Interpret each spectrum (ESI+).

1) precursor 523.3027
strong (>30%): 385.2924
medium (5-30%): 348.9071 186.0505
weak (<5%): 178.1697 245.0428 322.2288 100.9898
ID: Best ion formula, uncertain: C30H44NaO6+. RT = 11.2 min

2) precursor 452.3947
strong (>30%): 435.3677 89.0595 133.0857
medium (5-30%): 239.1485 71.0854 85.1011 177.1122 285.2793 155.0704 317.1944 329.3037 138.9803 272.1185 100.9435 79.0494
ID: Tentatively CCCCCCCCCCCCCCOCCOCCOCCOCCOCCO or a related isomer (C24H50O6, [M+NH4]+). RT = 12.2 min.
Candidates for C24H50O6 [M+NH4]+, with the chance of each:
51% CCCCCCCCCCCCCCOCCOCCOCCOCCOCCO
49% something else
Fragment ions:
m/z 71.0854 C5H11+
m/z 85.1011 C6H13+
m/z 155.0704 C8H11O3+
m/z 239.1485 C10H23O6+
m/z 435.3677 C24H51O6+ (NH3 lost)

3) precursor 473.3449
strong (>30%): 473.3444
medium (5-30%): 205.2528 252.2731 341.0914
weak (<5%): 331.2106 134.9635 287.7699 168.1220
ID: Best ion formula, uncertain: C24H50NaO7+. Another ion of the same compound would help confirm this. RT = 11.3 min

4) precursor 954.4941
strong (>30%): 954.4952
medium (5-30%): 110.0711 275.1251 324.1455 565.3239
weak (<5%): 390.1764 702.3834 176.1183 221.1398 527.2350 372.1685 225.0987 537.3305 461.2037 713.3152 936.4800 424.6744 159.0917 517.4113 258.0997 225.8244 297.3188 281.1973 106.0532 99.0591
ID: By mass alone: 159.0917 C10H11N2+, 110.0711 C5H8N3+. Possible markers: 159.0917 (tryptophan immonium), 110.0711 (histidine immonium). RT = 17.6 min

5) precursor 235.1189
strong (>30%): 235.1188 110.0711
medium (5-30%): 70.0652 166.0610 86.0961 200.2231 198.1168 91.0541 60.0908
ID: [M+H]+ of C11H14N4O2, probably Cyclo(his-pro), O=C1C(Cc2cnc[nH]2)N=C(O)C2CCCN12. RT = 19.9 min.
Candidates, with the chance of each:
89% Cyclo(his-pro), O=C1C(Cc2cnc[nH]2)N=C(O)C2CCCN12 as [M+H]+
9% Pro-His, O=C(O)C(Cc1cnc[nH]1)NC(=O)C1CCCN1 as [M+H-H2O]+
2% something else
Fragment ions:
m/z 70.0652 C4H8N+ pyrrolinium (proline/pyrrolidine immonium)
m/z 86.0961 C5H12N+
m/z 91.0541 C7H7+
m/z 110.0711 C5H8N3+ histidine immonium
m/z 166.0610 C7H8N3O2+ (C4H7N lost)
m/z 235.1188 C11H15N4O2+ (precursor)

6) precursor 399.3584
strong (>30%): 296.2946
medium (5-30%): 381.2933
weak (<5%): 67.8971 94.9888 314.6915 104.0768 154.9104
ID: Tentatively pendecamaine, CCCCCCCCCCCCCCCC(=O)NCCC[N+](C)(C)CC(=O)[O-] or a related isomer (C23H46N2O3, [M+H]+). RT = 11.3 min.
Candidates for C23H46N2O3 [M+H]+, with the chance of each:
53% pendecamaine, CCCCCCCCCCCCCCCC(=O)NCCC[N+](C)(C)CC(=O)[O-]
47% something else
Fragment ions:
m/z 296.2946 C19H38NO+

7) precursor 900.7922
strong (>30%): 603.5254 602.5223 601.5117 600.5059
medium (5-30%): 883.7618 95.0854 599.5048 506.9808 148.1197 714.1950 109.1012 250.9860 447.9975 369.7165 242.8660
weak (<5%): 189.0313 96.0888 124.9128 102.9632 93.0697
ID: The ion is C57H104NO6+. The selected precursor is its M+2 isotope peak. RT = 13.8 min

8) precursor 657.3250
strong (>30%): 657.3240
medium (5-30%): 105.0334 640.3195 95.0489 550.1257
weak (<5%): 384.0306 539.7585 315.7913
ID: By mass alone: 95.0489 C6H7O+. Formula candidates: C29H54O14P+ (55% of fragment height). RT = 12.7 min

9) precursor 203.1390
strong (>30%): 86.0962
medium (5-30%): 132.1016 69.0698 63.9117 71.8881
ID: Ion C9H19N2O3+, likely [M+H]+ of C9H18N2O3; structure open. RT = 17.9 min.
Candidates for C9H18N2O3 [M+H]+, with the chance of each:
30% Ala-Ile, CCC(C)C(NC(=O)C(C)N)C(=O)O
5% Ala-Leu, CC(C)CC(NC(=O)C(C)N)C(=O)O
5% Leu-ala, CC(C)CC(N)C(=O)NC(C)C(=O)O
60% something else
Fragment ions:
m/z 69.0698 C5H9+
m/z 86.0962 C5H12N+
m/z 132.1016 C6H14NO2+ (C3H5NO lost)

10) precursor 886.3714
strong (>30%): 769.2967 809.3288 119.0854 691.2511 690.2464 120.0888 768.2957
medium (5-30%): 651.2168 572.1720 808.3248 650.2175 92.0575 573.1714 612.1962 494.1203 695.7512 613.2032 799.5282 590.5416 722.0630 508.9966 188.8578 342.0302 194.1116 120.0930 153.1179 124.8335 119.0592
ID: Tentatively CC(C)(c1ccccc1)c1ccc(OP2(=O)OCC3(CO2)COP(=O)(Oc2ccc(C(C)(C)c4ccccc4)cc2C(C)(C)c2ccccc2)OC3)c(C(C)(C)c2ccccc2)c1 (C53H58O8P2, [M+H]+). The selected precursor is its M+1 isotope peak. RT = 13.9 min

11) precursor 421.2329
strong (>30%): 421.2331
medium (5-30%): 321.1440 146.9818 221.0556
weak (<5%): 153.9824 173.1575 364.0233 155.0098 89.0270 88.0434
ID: Tentatively Tri(butoxyethyl)phosphate, CCCCOCCOP(=O)(OCCOCCCC)OCCOCCCC (C18H39O7P, [M+Na]+). RT = 11.4 min.
Candidates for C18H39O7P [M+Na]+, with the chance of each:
71% Tri(butoxyethyl)phosphate, CCCCOCCOP(=O)(OCCOCCCC)OCCOCCCC
29% something else
Fragment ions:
m/z 146.9818 C2H5NaO4P+
m/z 221.0556 C6H15NaO5P+
m/z 321.1440 C12H27NaO6P+
m/z 421.2331 C18H39NaO7P+ (precursor)

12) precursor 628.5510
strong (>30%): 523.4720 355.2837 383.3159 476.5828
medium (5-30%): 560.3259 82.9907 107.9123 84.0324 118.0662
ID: Ion C37H74NO6+, likely [M+NH4]+ of C37H70O6; structure open. Likely class: Glycerolipids. This scan alone may not settle the call. RT = 19.3 min.
Fragment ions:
m/z 355.2837 C21H39O4+
m/z 383.3159 C23H43O4+
m/z 523.4720 C33H63O4+

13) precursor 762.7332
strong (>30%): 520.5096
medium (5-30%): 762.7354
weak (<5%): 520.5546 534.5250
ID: Best ion formula, uncertain: C49H96NO4+. RT = 12.6 min.
Fragment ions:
m/z 520.5096 C34H66NO2+
m/z 534.5250 C35H68NO2+
m/z 762.7354 C49H96NO4+ (precursor)

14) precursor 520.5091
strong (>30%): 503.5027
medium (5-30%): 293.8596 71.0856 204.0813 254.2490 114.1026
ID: By mass alone: 114.1026 C5H12N3+, 71.0856 C5H11+. RT = 13.4 min

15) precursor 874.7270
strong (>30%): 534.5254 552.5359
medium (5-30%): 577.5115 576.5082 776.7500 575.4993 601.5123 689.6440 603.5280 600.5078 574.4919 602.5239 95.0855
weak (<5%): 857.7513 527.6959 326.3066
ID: Neutral losses: H3PO4 to 776.7500. By mass alone: 95.0855 C7H11+. RT = 13.8 min

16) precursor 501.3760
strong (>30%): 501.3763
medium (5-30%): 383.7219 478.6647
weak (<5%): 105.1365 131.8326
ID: The ion is C26H54NaO7+. Another ion of the same compound would help confirm this. RT = 12.3 min

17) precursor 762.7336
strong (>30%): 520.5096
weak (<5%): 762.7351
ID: Best ion formula, uncertain: C49H96NO4+. RT = 17.0 min.
Fragment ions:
m/z 520.5096 C34H66NO2+
m/z 762.7351 C49H96NO4+ (precursor)

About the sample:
Species: Bifidobacterium longum
Mass spectrometer: Orbitrap Fusion Lumos
Preparation in this study: Culture extracted with methanol-water (4:1); reverse-phase C18 LC-MS, positive electrospray, Orbitrap Fusion Lumos.
Study design: Bifidobacterium longum was grown for 8 hours with or without a bile salt hydrolase inhibitor (GR-7) and with cholic acid and deoxycholic acid. The study examines how inhibiting bile salt hydrolase changes the metabolome, with media and blank controls.
Time: 8 hours
Extract: methanol-water (4:1)
Method: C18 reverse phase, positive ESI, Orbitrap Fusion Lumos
Treatment: GR-7 (bile salt hydrolase inhibitor) with cholic acid and deoxycholic acid
Material: culture
Data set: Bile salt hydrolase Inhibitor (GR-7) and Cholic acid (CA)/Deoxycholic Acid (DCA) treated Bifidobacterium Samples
Keywords: Bifidobacterium, Bile Acids, GR-7
